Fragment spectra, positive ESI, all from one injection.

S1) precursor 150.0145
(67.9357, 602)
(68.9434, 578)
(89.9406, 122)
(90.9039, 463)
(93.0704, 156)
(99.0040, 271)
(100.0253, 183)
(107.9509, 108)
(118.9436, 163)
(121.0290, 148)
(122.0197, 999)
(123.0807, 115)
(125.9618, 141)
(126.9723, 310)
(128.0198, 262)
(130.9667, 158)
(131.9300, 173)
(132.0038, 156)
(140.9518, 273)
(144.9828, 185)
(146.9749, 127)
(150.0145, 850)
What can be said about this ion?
Likely inorganic or metal-containing ion. (p = 0.80). Retention 2.0 min.

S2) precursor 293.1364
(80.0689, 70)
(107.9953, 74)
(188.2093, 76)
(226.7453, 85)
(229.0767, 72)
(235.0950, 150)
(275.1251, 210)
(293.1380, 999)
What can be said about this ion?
Tentative composition C14H22NaO5+. This scan alone may not settle the call. Retention 2.1 min.

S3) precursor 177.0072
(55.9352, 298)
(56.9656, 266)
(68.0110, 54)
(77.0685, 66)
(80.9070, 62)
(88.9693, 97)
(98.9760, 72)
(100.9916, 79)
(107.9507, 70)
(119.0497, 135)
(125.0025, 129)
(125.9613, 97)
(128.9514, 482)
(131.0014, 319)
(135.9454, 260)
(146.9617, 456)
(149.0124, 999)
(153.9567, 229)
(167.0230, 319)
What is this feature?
Likely iron adduct ion: FeC2H9N4O2+. (p = 0.91). Retention 1.7 min.

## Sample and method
MS platform: Q Exactive
Run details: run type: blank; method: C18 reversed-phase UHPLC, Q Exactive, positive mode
Dataset: Lab Serum Samples - No Phree Kit 020520
MassIVE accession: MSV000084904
